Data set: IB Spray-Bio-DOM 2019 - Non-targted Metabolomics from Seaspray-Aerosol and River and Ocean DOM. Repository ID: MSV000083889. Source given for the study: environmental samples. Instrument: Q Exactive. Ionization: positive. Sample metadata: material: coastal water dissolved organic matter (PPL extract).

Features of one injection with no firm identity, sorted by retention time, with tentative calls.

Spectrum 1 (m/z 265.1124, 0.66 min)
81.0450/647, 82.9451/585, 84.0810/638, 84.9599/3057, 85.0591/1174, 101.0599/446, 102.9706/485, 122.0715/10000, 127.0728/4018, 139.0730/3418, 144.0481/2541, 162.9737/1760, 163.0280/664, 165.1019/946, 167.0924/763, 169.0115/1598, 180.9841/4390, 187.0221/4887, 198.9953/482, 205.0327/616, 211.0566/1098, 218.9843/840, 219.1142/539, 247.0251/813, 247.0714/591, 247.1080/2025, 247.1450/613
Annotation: Small ions: 122.0715 C6H8N3+, 84.0810 C5H10N+, 81.0450 C4H5N2+.

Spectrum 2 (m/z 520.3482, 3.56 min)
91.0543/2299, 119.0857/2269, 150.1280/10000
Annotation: Formula candidates: C26H50NO9+ (score 0.84, explains 100%). Assuming C26H50NO9+: fragments: 150.1280 C10H16N+, 119.0857 C9H11+, 91.0543 C7H7+.

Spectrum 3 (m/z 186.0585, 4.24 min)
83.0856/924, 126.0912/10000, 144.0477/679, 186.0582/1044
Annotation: Likely formula C8H11NO2S ([M+H]+, ion C8H12NO2S+). Confidence 0.75.
Annotated peaks: 83.0856 C6H11+; 126.0912 C7H12NO+ (loss of COS); 144.0477 C6H10NOS+ (loss of C2H2O); 186.0582 C8H12NO2S+ precursor
Possible structures for C8H11NO2S [M+H]+ (probability): CC(=O)OCCc1scnc1C (0.17); none of these (0.83)
